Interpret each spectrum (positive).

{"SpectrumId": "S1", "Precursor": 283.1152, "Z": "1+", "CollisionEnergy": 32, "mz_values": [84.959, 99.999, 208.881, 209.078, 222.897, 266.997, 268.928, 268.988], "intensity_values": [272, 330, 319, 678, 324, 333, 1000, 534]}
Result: Best ion formula, uncertain: C12H20NaO6+. A better scan would help confirm this. Elutes at 415 s.

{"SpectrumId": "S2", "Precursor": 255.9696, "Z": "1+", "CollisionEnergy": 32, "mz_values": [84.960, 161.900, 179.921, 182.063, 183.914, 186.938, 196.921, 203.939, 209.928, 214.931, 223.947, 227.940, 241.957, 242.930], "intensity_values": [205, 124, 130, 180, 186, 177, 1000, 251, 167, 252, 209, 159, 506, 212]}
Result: Likely inorganic or metal-containing ion. (p = 0.80) The spectrum may be mixed. Elutes at 415 s.

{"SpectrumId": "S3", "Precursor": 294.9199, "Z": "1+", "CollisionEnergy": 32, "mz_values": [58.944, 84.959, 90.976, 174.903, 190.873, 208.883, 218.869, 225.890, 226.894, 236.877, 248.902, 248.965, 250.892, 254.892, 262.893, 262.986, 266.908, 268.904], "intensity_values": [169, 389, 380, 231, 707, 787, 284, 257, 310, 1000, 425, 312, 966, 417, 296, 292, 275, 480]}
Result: Likely inorganic or metal-containing ion. (p = 0.80) The spectrum may be mixed. Elutes at 416 s.

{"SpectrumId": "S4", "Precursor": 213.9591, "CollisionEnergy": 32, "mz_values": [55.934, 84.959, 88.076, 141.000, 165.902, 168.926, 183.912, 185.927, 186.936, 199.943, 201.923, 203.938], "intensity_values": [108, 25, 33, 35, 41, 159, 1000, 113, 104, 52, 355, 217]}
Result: Likely inorganic or metal-containing ion. (p = 0.80). Elutes at 416 s.

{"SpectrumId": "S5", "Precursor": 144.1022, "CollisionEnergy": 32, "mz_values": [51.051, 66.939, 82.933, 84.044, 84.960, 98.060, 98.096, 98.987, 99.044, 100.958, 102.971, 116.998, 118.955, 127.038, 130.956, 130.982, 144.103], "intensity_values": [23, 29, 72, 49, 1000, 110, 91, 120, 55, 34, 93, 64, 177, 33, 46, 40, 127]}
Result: The ion is C7H14NO2+. Much of the strong signal is not assigned to this ion. The spectrum may be mixed. Elutes at 416 s.

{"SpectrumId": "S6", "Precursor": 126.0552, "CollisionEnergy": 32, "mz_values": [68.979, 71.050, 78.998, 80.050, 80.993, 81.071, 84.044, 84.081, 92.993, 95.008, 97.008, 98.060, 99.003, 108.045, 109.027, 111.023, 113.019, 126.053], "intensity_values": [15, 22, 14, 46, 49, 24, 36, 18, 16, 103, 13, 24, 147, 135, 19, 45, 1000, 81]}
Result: Best ion formula, uncertain: C6H8NO2+. Much of the strong signal is not assigned to this ion. The spectrum may be mixed. Elutes at 416 s.

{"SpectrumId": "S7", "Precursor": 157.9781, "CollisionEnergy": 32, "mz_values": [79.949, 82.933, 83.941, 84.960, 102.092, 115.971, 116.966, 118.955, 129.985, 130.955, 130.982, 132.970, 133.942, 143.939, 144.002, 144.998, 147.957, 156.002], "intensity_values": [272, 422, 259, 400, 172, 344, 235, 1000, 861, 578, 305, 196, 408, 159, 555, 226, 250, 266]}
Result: Likely inorganic or metal-containing ion. (p = 0.80) The spectrum may be mixed. Elutes at 416 s.

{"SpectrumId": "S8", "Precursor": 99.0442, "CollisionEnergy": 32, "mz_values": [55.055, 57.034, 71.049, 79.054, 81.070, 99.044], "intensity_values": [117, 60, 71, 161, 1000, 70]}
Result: Best ion formula, uncertain: C5H7O2+. A better scan would help confirm this. The spectrum may be mixed. Elutes at 416 s.

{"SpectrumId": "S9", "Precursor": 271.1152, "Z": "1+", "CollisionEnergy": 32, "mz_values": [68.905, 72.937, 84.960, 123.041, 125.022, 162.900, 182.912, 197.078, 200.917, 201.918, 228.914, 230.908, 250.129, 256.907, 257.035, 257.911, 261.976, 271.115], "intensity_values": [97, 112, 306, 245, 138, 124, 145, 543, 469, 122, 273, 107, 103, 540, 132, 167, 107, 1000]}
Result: Best ion formula, uncertain: C11H20NaO6+. The call may need more than this one scan. Much of the strong signal is not assigned to this ion. Elutes at 416 s.

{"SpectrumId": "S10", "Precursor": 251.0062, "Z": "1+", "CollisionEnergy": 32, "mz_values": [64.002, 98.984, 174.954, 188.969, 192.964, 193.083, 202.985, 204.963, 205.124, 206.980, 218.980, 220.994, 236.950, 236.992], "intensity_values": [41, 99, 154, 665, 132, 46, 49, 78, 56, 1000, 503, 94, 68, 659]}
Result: Likely inorganic or metal-containing ion. (p = 0.80). Elutes at 417 s.

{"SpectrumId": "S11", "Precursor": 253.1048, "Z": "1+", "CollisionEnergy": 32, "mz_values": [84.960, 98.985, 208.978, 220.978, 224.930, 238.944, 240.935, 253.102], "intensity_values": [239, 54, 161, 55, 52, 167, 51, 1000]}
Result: Likely inorganic or metal-containing ion. (p = 0.80). Elutes at 417 s.

{"SpectrumId": "S12", "Precursor": 113.0346, "CollisionEnergy": 32, "mz_values": [67.055, 68.050, 69.045, 70.029, 71.049, 72.082, 79.055, 85.065, 85.076, 95.024, 95.049, 96.008, 96.045, 99.004, 103.875, 111.023, 113.035], "intensity_values": [45, 14, 42, 206, 16, 14, 15, 18, 23, 22, 19, 164, 16, 51, 14, 14, 1000], "ann": ["", "", "C3H5N2+", "C3H4NO+", "", "", "", "", "", "C4H3N2O+", "", "C4H2NO2+", "", "", "", "", "precursor"]}
Result: Tentatively Uracil, O=c1cc[nH]c(=O)[nH]1 (C4H4N2O2, [M+H]+). (p = 0.65) The spectrum may be mixed. Elutes at 417 s.
Chance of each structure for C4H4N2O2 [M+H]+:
Uracil, O=c1cc[nH]c(=O)[nH]1: 65%
none of these: 35%

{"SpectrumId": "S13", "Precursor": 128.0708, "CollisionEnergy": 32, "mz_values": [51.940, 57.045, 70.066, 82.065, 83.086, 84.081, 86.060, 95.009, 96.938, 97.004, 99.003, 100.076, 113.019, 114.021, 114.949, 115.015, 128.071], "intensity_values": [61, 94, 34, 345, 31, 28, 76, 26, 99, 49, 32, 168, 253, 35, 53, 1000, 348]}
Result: The ion is C6H10NO2+. A better scan would help confirm this. Much of the strong signal is not assigned to this ion. Elutes at 417 s.

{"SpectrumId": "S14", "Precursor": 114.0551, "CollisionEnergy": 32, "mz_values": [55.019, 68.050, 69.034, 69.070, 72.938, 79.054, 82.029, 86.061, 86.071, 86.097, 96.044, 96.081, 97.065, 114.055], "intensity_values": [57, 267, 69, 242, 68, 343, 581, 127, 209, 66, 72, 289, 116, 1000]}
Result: C5H8NO2+; most likely C5H7NO2 as [M+H]+. No structure assigned. The spectrum may be mixed. Elutes at 417 s.

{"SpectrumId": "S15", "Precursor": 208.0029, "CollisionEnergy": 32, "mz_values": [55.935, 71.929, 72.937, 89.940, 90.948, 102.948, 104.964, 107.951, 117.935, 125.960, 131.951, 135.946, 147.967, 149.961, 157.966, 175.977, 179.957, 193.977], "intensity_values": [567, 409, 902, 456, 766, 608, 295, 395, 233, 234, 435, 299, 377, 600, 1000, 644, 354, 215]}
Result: Likely inorganic or metal-containing ion. (p = 0.80). Elutes at 417 s.

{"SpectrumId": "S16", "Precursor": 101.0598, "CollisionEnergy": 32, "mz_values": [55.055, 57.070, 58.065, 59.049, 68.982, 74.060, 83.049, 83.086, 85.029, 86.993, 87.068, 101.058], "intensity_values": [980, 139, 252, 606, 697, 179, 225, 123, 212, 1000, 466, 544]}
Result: Mass differences fit C2H2O to 59.049, CH2O2 to 55.055. By mass alone: 85.029 C4H5O2+, 83.049 C5H7O+, 59.049 C3H7O+, 57.070 C4H9+, 55.055 C4H7+. The spectrum may be mixed. Elutes at 418 s.

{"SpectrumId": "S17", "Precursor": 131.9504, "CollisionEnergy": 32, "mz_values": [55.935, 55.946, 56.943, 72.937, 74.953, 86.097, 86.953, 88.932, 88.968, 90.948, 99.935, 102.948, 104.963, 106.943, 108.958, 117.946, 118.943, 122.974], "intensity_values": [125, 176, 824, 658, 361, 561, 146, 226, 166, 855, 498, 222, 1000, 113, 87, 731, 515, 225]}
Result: Likely inorganic or metal-containing ion. (p = 0.80) The spectrum may be mixed. Elutes at 418 s.

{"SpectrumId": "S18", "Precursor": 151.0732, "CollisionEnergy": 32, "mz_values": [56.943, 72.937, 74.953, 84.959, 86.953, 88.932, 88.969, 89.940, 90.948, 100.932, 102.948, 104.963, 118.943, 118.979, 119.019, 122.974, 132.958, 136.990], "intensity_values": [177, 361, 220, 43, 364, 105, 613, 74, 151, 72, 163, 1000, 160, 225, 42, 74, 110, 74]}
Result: Best ion formula, uncertain: C7H12NaO2+. This ion alone may not settle the call. Much of the strong signal is not assigned to this ion. The spectrum may be mixed. Elutes at 418 s.

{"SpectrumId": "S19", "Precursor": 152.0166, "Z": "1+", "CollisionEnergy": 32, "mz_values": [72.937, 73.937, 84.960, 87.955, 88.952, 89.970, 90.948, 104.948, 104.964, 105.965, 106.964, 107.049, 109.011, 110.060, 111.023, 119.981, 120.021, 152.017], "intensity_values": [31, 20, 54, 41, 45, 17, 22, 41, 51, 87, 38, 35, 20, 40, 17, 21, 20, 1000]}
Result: Likely inorganic or metal-containing ion. (p = 0.80). Elutes at 418 s.

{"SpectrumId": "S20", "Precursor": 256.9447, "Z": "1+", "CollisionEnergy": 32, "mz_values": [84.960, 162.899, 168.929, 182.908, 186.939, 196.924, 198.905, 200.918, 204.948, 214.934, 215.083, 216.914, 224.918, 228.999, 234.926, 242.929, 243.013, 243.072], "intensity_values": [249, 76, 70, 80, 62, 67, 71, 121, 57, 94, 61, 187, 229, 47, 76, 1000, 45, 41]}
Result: Likely inorganic or metal-containing ion. (p = 0.80). Elutes at 418 s.

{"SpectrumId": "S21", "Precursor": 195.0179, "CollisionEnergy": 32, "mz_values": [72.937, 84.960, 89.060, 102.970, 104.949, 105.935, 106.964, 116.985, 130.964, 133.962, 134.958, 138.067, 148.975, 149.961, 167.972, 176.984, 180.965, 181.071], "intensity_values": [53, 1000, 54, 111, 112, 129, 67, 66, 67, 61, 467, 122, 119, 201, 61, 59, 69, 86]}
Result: Likely inorganic or metal-containing ion. (p = 0.80) The spectrum may be mixed. Elutes at 418 s.

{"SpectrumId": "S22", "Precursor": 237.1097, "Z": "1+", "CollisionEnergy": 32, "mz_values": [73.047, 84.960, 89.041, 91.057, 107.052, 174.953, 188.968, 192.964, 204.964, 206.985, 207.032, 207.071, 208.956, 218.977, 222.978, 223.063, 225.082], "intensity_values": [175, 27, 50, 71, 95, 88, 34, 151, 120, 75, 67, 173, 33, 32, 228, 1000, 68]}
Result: Likely siloxane background ion. (p = 0.95) The spectrum may be mixed. Elutes at 418 s.

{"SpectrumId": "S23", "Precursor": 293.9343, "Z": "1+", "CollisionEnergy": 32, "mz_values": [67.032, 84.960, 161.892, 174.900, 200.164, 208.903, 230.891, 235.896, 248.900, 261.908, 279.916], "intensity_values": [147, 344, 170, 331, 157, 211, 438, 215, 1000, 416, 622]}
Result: Likely inorganic or metal-containing ion. (p = 0.80). Elutes at 419 s.

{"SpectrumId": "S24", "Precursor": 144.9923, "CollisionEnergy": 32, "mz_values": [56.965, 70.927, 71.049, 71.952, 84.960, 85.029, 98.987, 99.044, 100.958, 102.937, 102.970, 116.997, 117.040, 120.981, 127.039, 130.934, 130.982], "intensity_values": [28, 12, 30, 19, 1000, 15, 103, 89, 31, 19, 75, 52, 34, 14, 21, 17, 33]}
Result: Likely inorganic or metal-containing ion. A better scan would help confirm this. (p = 0.78) The spectrum may be mixed. Elutes at 419 s.

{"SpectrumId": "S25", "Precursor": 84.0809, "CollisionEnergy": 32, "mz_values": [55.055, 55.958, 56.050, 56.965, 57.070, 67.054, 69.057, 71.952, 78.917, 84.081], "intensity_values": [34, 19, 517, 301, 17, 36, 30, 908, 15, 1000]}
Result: The ion is C5H10N+. The spectrum may be mixed. Elutes at 419 s.

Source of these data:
Source: Homo sapiens
Mass spectrometer: Thermo Q Exactive HF-X Orbitrap
Sample metadata: material: NIST SRM 1950 blood plasma; run type: standard; chromatography: Reversed phase; Acquity UPLC HSS T3 C18 (100 x 2.1mm, 1.8um)
Data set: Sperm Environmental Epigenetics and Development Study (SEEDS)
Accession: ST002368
